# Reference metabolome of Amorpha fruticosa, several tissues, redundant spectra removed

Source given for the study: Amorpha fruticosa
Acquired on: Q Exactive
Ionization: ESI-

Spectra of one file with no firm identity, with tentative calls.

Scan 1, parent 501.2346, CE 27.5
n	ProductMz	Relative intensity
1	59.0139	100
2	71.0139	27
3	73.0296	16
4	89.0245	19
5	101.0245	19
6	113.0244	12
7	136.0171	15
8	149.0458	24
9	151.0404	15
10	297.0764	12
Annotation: Ion C24H37O11-, likely [M-H]- of C24H38O11; structure open.
Peak formulas, by exact mass: m/z 151.0404 C8H7O3-; m/z 149.0458 C5H9O5-; m/z 136.0171 C7H4O3-•; m/z 113.0244 C5H5O3-; m/z 101.0245 C4H5O3-; m/z 89.0245 C3H5O3-; m/z 73.0296 C3H5O2-; m/z 71.0139 C3H3O2-; m/z 59.0139 C2H3O2-

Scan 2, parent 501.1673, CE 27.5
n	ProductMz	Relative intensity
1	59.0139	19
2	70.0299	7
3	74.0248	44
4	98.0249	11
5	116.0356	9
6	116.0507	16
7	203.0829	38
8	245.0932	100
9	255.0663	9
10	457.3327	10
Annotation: Ranked ion formulas (unconfirmed): C28H25N2O7- 0.70. The first would be C28H26N2O7 as [M-H]-. Assuming C28H25N2O7-: fragments: 255.0663 C15H11O4-, 245.0932 C13H13N2O3-, 203.0829 C11H11N2O2-, 116.0507 C8H6N-, 116.0356 C4H6NO3-, 98.0249 C4H4NO2-, 74.0248 C2H4NO2-, 70.0299 C3H4NO-, 59.0139 C2H3O2-.

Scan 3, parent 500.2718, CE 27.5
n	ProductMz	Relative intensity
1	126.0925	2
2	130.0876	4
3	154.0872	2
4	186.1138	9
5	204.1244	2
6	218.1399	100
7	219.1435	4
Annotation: Ranked ion formulas (unconfirmed): C21H42NO12- 0.87. Assuming C21H42NO12-: main product ions: 218.1399 C10H20NO4-, 186.1138 C9H16NO3-, 130.0876 C6H12NO2-.

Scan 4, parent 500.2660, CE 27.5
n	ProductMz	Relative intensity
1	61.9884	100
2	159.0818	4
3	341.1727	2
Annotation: Ranked ion formulas (unconfirmed): C28H38NO7- 0.81.

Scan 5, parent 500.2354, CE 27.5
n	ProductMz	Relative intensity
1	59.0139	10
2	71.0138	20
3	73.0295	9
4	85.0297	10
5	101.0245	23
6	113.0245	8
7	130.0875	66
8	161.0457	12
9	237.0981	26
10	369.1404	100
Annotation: Low-mass fragments fit 161.0457 C6H9O5-, 130.0875 C6H12NO2-, 113.0245 C5H5O3-, 101.0245 C4H5O3-, 85.0297 C4H5O2-, 73.0295 C3H5O2-, 71.0138 C3H3O2-, 59.0139 C2H3O2-.

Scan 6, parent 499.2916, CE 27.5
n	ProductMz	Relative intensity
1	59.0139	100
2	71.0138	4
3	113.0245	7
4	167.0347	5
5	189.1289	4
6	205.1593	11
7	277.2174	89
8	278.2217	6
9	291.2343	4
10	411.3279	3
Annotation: Best ion formula, uncertain: C26H43O9-.
Peak formulas, by exact mass: m/z 291.2343 C19H31O2-; m/z 277.2174 C18H29O2-; m/z 205.1593 C14H21O-; m/z 167.0347 C8H7O4-; m/z 113.0245 C5H5O3-; m/z 59.0139 C2H3O2-

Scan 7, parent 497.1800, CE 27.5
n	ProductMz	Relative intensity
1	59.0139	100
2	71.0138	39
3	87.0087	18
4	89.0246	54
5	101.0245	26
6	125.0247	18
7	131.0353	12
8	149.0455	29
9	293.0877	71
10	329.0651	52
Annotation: Best ion formula, uncertain: C21H34ClO11-.
Peak formulas, by exact mass: m/z 329.0651 C11H18ClO9- (C10H16O2 lost); m/z 293.0877 C11H17O9-; m/z 149.0455 C5H9O5-; m/z 131.0353 C5H7O4-; m/z 125.0247 C6H5O3-; m/z 101.0245 C4H5O3-; m/z 89.0246 C3H5O3-; m/z 87.0087 C3H3O3-; m/z 71.0138 C3H3O2-; m/z 59.0139 C2H3O2-

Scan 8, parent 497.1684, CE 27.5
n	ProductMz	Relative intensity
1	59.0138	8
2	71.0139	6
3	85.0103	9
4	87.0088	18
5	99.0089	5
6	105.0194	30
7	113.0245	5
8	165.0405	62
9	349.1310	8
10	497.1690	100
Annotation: Low-mass fragments fit 113.0245 C5H5O3-, 105.0194 C3H5O4-, 99.0089 C4H3O3-, 87.0088 C3H3O3-, 71.0139 C3H3O2-, 59.0138 C2H3O2-.
